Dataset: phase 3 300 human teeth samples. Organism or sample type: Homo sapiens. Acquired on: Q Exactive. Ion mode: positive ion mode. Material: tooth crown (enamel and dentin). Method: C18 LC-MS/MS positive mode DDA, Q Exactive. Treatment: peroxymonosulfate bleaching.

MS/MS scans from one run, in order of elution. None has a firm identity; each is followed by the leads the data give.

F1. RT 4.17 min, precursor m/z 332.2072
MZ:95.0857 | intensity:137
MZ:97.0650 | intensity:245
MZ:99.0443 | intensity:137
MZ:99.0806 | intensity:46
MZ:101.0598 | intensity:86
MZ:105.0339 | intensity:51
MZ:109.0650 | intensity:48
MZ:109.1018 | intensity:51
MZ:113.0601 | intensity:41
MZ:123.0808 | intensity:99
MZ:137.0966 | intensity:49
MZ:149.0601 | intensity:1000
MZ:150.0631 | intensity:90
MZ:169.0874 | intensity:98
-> Ion C16H30NO6+, likely [M+NH4]+ of C16H26O6; structure open. This scan alone may not settle the call.

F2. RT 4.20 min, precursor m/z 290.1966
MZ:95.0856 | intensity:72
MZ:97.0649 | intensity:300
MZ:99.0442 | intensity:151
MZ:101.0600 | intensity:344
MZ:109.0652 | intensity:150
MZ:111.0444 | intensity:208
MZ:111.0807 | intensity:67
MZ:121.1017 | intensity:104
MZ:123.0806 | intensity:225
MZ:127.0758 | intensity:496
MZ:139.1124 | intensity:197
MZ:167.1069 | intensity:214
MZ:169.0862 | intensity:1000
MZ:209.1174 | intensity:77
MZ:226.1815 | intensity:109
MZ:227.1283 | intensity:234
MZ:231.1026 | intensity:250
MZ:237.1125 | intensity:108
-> Precursor loses CH2O2 + H2O to 226.1815. Ion C14H28NO5+, likely [M+NH4]+ of C14H24O5; structure open.

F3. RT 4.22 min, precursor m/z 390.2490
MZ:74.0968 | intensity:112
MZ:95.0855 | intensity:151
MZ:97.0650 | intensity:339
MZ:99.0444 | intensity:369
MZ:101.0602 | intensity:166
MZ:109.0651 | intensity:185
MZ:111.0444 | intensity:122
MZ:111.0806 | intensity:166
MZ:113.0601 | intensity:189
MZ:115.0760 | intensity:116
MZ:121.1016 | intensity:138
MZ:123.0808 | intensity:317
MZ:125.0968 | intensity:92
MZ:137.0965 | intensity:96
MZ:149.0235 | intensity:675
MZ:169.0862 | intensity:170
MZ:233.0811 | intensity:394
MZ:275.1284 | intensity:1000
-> Ion C19H36NO7+, likely [M+NH4]+ of C19H32O7; structure open. This scan alone may not settle the call.

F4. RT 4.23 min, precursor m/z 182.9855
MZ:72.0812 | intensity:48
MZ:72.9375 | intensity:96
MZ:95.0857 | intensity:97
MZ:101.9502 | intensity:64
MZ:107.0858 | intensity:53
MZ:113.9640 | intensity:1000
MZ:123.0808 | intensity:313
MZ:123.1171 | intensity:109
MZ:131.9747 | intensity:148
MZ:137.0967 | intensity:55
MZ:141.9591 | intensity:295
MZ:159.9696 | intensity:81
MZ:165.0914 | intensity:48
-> Reads as iron adduct ion (FeC5H7N2O2+).

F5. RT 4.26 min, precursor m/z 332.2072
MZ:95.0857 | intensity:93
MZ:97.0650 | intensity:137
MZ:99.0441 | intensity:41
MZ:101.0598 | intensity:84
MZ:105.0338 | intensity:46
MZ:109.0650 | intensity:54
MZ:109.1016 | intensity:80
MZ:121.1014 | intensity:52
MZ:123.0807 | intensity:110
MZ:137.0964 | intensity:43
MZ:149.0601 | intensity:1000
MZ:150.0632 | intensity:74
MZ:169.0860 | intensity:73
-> Ion C16H30NO6+, likely [M+NH4]+ of C16H26O6; structure open. This scan alone may not settle the call.

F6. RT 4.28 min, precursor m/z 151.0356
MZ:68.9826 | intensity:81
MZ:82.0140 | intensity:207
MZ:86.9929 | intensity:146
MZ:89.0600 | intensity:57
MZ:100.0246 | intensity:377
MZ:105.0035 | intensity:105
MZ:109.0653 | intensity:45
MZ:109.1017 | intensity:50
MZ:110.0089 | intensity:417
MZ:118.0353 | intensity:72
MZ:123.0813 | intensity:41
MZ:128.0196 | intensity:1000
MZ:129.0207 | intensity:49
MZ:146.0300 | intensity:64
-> Reads as magnesium adduct ion (MgC5H7N2O2+).

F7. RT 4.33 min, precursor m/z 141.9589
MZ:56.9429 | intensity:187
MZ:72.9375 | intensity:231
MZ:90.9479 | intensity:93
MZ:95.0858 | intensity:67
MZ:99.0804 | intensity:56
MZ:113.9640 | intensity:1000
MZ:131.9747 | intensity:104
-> Reads as iron adduct ion (FeC3H4NO2+).

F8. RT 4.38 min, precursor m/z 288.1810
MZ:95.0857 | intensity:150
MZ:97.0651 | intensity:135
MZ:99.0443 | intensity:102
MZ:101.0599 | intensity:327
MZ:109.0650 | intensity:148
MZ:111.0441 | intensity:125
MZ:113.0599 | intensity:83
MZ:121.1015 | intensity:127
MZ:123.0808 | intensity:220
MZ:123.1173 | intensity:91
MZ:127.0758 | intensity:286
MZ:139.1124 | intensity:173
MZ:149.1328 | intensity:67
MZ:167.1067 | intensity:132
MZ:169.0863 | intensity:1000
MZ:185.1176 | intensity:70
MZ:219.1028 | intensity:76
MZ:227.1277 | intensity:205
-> Ion C14H26NO5+, likely [M+NH4]+ of C14H22O5; structure open.

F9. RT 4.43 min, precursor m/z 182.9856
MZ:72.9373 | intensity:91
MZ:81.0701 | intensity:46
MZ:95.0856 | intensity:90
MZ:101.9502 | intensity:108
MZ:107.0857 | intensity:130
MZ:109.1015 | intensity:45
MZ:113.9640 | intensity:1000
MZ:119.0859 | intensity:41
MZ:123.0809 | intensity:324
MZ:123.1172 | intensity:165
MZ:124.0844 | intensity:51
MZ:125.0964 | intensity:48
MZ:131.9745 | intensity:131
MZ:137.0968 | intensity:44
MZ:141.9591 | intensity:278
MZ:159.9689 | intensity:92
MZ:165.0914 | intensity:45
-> Reads as iron adduct ion (FeC5H7N2O2+).

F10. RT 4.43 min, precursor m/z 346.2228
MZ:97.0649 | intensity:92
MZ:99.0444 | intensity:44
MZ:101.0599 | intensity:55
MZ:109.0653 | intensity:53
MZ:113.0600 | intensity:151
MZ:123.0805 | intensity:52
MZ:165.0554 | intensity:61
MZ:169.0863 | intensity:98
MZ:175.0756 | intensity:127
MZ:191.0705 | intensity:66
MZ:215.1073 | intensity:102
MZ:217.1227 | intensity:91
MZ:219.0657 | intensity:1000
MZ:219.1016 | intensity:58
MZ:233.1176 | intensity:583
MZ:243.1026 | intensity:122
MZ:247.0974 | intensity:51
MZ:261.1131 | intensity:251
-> Composition C17H32NO6+; not identified further. This scan alone may not settle the call. Some main peaks are unassigned, so the spectrum may be mixed.

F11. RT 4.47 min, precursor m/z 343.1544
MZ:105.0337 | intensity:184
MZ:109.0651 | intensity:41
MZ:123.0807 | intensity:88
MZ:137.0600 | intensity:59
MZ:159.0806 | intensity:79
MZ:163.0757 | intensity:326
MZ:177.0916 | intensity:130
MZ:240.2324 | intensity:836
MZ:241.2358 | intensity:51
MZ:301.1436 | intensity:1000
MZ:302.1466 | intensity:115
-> Precursor loses C2H2O to 301.1436. Peaks explained: 301.1436 C18H21O4+, 163.0757 C10H11O2+, 105.0337 C7H5O+. Ion formula probably C20H23O5+.

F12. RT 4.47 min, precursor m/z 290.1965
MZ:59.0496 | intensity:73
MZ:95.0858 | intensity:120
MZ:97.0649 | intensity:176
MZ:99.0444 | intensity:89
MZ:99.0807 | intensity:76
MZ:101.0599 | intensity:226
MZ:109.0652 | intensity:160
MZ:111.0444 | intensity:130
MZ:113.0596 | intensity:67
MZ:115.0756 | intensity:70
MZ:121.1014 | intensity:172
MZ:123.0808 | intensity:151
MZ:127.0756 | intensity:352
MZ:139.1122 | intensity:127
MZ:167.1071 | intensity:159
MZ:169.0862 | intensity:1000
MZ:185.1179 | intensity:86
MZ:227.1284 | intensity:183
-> Fragment formulas: 227.1284 C12H19O4+, 127.0756 C7H11O2+, 101.0599 C5H9O2+. Ion C14H28NO5+, likely [M+NH4]+ of C14H24O5; structure open.

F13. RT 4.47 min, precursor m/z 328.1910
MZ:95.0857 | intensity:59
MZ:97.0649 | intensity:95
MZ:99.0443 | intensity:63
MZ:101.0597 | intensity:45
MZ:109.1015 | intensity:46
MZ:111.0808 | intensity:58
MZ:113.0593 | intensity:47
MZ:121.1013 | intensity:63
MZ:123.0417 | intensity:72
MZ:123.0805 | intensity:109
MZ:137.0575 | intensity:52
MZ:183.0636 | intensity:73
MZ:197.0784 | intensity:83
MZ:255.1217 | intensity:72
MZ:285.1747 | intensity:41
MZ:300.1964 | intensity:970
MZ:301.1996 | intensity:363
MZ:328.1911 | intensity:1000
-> Precursor loses CO to 300.1964. Fragments: 300.1964 C19H26NO2+, 121.1013 C9H13+, 111.0808 C7H11O+, 99.0443 C5H7O2+, 97.0649 C6H9O+, 95.0857 C7H11+. Ion formula probably C20H26NO3+.

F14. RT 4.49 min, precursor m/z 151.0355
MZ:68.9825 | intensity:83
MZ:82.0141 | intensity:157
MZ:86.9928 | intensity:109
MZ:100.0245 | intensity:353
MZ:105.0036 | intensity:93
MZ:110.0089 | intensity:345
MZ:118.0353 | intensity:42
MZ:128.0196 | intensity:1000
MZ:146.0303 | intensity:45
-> Reads as magnesium adduct ion (MgC5H7N2O2+).

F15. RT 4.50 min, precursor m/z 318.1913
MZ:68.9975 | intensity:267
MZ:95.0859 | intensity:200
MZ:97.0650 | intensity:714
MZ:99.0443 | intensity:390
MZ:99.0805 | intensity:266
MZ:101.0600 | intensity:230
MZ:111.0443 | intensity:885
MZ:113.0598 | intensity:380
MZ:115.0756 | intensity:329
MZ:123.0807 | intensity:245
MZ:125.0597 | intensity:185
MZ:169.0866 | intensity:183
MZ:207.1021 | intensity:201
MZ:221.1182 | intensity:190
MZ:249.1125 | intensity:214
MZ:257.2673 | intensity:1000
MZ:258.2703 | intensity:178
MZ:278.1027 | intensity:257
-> Ion C15H28NO6+, likely [M+NH4]+ of C15H24O6; structure open.

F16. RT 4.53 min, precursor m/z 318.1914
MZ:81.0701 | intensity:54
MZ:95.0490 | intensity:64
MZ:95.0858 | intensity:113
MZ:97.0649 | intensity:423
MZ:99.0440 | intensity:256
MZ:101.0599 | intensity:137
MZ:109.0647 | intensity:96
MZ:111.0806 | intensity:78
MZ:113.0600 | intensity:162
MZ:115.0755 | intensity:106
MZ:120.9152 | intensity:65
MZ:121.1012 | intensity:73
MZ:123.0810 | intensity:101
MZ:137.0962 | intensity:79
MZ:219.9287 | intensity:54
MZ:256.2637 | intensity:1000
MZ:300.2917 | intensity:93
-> Ion C15H28NO6+, likely [M+NH4]+ of C15H24O6; structure open. This scan alone may not settle the call.

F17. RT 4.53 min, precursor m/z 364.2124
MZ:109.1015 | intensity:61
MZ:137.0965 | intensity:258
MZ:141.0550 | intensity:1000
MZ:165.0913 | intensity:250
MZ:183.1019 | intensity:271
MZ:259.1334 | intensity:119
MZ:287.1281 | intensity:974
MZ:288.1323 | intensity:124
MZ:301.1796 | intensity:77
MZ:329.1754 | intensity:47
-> Main product ions: 287.1281 C17H19O4+, 183.1019 C10H15O3+, 141.0550 C7H9O3+. Ion C20H30NO5+, likely [M+NH4]+ of C20H26O5; structure open.

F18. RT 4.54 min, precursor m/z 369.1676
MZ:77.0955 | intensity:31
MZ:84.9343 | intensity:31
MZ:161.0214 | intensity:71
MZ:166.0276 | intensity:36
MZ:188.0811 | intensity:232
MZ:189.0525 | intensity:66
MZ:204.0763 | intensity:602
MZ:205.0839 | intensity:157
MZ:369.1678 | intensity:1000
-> Ion C20H26NaO5+, likely [M+Na]+ of C20H26O5; structure open.

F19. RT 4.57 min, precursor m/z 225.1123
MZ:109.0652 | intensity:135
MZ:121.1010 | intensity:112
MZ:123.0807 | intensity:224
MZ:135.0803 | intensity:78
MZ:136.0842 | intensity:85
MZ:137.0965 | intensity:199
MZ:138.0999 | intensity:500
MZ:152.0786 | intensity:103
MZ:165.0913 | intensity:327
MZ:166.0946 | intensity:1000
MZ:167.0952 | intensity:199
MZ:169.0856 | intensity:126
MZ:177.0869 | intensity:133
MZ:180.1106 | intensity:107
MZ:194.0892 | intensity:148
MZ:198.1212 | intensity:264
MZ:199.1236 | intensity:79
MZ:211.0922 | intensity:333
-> Precursor loses C2H4O2 to 165.0913. Ion C12H17O4+, likely [M+H]+ of C12H16O4; structure open. Some main peaks are unassigned, so the spectrum may be mixed.

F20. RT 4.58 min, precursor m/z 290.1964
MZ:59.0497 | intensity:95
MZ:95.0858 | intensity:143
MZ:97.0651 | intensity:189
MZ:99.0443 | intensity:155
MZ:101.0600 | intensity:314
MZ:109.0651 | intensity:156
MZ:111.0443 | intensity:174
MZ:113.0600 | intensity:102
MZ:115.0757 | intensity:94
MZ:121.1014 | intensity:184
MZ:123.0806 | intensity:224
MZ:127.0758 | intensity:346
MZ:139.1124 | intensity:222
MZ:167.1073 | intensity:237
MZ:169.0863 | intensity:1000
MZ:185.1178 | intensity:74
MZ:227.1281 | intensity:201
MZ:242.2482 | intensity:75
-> Ion C14H28NO5+, likely [M+NH4]+ of C14H24O5; structure open.

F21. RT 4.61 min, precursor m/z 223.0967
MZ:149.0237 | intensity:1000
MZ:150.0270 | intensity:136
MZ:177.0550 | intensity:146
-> Precursor loses C2H6O to 177.0550. [M+H]+ of C12H14O4, probably Diethyl phthalate, CCOC(=O)c1ccccc1C(=O)OCC.
Candidates for C12H14O4 [M+H]+, with the chance of each: Diethyl phthalate, CCOC(=O)c1ccccc1C(=O)OCC (86%); not listed (14%)

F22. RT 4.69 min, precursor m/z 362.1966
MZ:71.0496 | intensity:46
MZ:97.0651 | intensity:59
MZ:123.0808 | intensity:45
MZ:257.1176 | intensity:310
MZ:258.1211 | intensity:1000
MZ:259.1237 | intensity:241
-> Composition C20H28NO5+; not identified further. This scan alone may not settle the call. Some main peaks are unassigned, so the spectrum may be mixed.

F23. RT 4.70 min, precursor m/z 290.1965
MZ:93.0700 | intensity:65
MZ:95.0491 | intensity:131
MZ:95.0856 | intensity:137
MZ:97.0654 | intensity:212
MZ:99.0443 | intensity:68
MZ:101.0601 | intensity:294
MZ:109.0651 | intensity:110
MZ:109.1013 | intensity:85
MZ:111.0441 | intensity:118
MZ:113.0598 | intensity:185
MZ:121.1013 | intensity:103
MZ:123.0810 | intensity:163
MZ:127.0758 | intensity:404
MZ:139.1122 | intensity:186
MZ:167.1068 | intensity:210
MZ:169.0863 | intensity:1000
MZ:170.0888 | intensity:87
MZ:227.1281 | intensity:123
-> Ion C14H28NO5+, likely [M+NH4]+ of C14H24O5; structure open.

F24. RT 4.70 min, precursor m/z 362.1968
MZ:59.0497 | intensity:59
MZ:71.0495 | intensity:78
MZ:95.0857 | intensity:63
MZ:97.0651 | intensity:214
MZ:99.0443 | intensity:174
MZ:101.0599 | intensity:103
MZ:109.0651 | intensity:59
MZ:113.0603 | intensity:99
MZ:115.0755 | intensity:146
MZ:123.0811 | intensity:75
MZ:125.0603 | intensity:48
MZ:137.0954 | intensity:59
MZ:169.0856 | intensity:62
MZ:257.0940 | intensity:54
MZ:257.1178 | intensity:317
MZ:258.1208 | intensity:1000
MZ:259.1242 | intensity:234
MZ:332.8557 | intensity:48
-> Composition C20H28NO5+; not identified further. This scan alone may not settle the call. Some main peaks are unassigned, so the spectrum may be mixed.

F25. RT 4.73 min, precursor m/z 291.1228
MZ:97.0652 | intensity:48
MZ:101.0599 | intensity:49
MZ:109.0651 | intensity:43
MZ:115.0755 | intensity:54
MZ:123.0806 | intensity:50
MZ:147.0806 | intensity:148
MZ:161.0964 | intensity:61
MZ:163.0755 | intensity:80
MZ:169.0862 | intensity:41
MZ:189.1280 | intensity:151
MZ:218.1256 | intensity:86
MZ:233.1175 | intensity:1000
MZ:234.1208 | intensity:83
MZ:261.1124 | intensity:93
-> Ion C16H19O5+, likely [M+H]+ of C16H18O5; structure open. This scan alone may not settle the call.
